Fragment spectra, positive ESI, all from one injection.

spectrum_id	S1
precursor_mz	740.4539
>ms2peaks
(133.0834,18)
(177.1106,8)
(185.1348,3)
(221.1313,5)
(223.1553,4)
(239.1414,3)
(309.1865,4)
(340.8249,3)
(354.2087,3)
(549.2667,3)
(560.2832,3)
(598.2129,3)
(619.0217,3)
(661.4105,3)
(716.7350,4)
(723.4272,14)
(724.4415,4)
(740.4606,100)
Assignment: Tentative composition C32H70NO17+. A better scan would help confirm this. It comes off at 3.2 min.

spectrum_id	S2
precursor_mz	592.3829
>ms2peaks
(89.0600,3) <C4H9O2+>
(133.0860,19) <C6H13O3+>
(221.1351,3)
(245.0048,2)
(262.1644,3) <C12H24NO5+>
(263.1596,3)
(265.1584,3) <C19H21O+>
(350.2230,3)
(352.2177,3)
(395.2502,3)
(397.2559,2)
(459.2838,2) <C20H43O11+>
(495.1902,2)
(547.3298,17) <C24H51O13+ (C2H7N lost)>
(547.4724,2)
(549.3404,2)
(574.3464,7)
(592.3879,100) <C26H58NO13+ precursor>
Assignment: C26H58NO13+; most likely C26H54O13 as [M+NH4]+. No structure assigned. A better scan would help confirm this. It comes off at 2.9 min.
Ranked candidates for C26H54O13 [M+NH4]+: 30% CCOCCOCCOCCOCCOCCOCCOCCOCCOCCOCCOCCOCCO; 16% OCCOCCOCCOCCOCCOCCCCOCCOCCOCCOCCOCCOCCO; 54% something else

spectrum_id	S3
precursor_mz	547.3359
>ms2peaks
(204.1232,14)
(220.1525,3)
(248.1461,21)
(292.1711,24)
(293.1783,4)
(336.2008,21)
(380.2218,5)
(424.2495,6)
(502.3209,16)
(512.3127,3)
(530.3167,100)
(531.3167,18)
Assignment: Tentative composition C24H51O13+. A better scan would help confirm this. It comes off at 2.7 min.

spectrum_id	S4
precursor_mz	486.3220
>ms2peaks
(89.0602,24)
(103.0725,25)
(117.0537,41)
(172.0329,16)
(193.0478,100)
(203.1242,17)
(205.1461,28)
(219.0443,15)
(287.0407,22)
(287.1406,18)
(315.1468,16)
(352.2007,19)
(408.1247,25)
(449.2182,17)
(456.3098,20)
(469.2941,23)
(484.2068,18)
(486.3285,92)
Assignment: Neutral losses: NH3 to 469.2941, CH2O to 456.3098. Low-mass fragments fit 117.0537 C5H9O3+, 89.0602 C4H9O2+. It comes off at 3.9 min.

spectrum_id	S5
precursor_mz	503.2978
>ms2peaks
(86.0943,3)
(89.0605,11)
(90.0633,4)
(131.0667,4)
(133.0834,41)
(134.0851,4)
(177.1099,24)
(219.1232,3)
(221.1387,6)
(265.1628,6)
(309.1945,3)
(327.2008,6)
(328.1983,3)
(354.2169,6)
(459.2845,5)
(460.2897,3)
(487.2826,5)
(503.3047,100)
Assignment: Low-mass fragments fit 89.0605 C4H9O2+. It comes off at 2.8 min.

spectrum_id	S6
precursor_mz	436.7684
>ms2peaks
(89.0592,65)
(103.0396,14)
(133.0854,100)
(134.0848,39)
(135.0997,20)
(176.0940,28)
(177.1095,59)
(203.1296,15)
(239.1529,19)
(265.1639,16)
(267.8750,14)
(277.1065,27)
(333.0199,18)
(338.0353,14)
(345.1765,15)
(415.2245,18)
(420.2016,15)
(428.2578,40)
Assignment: Low-mass fragments fit 135.0997 C6H15O3+, 89.0592 C4H9O2+. It comes off at 3.3 min.

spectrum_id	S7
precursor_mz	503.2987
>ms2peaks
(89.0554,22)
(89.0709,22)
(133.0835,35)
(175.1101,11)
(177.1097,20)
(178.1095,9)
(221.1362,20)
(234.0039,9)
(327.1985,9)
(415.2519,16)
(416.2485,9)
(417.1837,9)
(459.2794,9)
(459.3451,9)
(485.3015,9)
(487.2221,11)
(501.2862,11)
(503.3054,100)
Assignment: Low-mass fragments fit 89.0709 C3H9N2O+. It comes off at 2.8 min.

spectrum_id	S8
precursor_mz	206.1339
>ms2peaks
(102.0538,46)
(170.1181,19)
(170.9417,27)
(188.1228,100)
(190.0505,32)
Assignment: Neutral losses: H2O to 188.1228. It comes off at 3.5 min.

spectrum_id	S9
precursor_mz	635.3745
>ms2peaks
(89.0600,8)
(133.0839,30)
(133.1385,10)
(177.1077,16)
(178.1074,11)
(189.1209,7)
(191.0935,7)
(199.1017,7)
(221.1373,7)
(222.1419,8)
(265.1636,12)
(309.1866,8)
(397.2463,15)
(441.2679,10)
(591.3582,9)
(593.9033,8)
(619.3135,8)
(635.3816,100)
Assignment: Low-mass fragments fit 89.0600 C4H9O2+. It comes off at 3.0 min.

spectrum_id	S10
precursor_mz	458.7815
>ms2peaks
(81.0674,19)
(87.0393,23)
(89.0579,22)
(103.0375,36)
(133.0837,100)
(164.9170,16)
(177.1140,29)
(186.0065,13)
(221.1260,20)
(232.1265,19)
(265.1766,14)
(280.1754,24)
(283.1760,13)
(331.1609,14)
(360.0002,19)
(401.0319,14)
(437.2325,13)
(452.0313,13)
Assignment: Low-mass fragments fit 103.0375 C4H7O3+, 89.0579 C4H9O2+. It comes off at 3.4 min.

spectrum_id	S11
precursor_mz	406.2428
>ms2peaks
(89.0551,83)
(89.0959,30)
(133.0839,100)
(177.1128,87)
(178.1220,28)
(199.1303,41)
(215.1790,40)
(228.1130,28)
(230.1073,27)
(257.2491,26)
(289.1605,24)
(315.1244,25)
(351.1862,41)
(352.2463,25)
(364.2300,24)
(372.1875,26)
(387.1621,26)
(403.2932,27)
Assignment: Neutral losses: C2H2O to 364.2300. Low-mass fragments fit 89.0959 C5H13O+. It comes off at 3.3 min.

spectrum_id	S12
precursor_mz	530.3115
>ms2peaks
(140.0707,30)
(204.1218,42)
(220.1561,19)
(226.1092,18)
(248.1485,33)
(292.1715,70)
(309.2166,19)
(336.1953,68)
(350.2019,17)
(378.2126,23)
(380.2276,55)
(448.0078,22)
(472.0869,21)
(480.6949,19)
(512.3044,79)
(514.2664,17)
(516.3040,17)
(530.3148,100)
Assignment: Neutral losses: H2O to 512.3044. It comes off at 2.7 min.

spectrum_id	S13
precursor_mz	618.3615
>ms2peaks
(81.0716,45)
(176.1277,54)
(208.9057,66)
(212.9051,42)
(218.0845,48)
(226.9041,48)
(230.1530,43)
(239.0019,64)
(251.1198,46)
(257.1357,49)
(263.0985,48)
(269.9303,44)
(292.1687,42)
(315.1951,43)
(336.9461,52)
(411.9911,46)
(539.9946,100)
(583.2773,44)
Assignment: Low-mass fragments fit 81.0716 C6H9+. It comes off at 2.9 min.

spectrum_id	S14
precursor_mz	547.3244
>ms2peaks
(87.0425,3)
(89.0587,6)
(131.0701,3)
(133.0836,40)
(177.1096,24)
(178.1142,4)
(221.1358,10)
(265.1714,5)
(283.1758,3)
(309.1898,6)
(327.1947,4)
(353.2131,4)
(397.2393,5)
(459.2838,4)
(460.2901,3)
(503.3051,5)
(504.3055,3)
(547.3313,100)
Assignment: Low-mass fragments fit 89.0587 C4H9O2+, 87.0425 C4H7O2+. It comes off at 2.9 min.

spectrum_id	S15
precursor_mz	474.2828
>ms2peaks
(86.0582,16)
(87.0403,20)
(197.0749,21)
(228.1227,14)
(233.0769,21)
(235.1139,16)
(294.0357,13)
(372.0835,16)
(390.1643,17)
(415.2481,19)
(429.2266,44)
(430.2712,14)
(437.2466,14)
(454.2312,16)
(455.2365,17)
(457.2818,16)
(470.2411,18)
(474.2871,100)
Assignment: Neutral losses: C2H7N to 429.2266. Low-mass fragments fit 86.0582 C4H8NO+. It comes off at 2.6 min.

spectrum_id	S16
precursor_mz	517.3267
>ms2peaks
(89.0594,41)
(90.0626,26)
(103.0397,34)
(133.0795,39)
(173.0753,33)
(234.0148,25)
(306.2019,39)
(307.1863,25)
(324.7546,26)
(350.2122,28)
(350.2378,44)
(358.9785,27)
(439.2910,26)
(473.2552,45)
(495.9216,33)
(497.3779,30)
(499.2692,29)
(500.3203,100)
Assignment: Low-mass fragments fit 89.0594 C4H9O2+. It comes off at 2.7 min.

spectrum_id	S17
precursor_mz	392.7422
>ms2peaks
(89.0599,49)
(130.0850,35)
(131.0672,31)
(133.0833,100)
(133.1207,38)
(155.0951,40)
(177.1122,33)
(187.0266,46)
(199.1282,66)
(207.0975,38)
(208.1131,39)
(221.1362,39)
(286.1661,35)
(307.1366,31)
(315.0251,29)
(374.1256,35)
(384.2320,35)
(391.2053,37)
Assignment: Low-mass fragments fit 133.1207 C7H17O2+, 89.0599 C4H9O2+. It comes off at 3.2 min.

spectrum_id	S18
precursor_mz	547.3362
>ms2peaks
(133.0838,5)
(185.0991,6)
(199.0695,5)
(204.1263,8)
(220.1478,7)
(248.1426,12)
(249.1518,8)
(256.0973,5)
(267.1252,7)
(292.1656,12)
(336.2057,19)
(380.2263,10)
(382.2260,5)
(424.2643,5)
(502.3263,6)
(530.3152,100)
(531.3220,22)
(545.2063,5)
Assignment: Tentative composition C24H51O13+. A better scan would help confirm this. It comes off at 2.7 min.

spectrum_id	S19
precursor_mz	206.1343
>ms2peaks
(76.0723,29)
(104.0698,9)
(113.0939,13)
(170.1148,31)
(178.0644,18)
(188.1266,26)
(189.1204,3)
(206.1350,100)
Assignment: Neutral losses: 2 H2O to 170.1148. It comes off at 2.8 min.

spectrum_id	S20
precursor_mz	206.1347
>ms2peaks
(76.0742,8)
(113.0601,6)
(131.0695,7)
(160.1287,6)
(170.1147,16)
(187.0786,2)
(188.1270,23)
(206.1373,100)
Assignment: Neutral losses: 2 H2O to 170.1147, CH2O2 to 160.1287. It comes off at 3.2 min.

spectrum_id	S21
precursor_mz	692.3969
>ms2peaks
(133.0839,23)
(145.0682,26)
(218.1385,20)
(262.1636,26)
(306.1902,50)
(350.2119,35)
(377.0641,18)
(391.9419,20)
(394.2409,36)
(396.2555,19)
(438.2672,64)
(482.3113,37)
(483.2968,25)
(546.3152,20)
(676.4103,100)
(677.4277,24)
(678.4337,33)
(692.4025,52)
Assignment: Tentative formulas, best first: C37H58NO11+, score 0.08. It comes off at 3.0 min.

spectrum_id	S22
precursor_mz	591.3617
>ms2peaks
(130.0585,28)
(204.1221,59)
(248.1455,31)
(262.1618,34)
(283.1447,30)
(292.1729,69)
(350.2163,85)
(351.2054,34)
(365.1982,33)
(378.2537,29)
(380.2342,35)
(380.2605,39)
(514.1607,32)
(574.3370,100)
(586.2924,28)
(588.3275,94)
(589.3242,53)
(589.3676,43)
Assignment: Tentative composition C26H55O14+. A better scan would help confirm this. Some main peaks are unassigned, so the spectrum may be mixed. It comes off at 2.8 min.

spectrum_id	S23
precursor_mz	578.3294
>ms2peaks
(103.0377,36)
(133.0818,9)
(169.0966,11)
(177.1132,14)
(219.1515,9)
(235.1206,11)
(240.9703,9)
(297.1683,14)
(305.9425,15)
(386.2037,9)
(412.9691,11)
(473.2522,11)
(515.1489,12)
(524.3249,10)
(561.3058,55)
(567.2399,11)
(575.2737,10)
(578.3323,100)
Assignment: Neutral losses: NH3 to 561.3058. Low-mass fragments fit 103.0377 C4H7O3+. It comes off at 2.9 min.

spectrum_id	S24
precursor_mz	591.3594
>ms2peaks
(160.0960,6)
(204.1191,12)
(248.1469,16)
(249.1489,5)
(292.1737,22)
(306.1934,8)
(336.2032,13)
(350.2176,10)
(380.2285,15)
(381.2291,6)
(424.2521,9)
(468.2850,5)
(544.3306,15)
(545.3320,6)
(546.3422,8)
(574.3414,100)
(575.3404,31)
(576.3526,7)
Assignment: Tentative composition C26H55O14+. A better scan would help confirm this. It comes off at 2.8 min.

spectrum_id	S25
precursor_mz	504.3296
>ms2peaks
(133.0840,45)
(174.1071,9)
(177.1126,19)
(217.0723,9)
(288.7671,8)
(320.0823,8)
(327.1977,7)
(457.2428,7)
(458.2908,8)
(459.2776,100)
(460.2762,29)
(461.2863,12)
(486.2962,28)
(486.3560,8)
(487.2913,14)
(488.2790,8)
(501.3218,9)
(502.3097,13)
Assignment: Tentative formulas, best first: C29H46NO6+, score 0.17. It comes off at 2.7 min.

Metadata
Species: Homo sapiens
Instrument: maXis
Preparation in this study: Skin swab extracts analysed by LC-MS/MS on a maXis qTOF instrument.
Sample metadata: material: skin swab extract
Dataset: skin swabs
Repository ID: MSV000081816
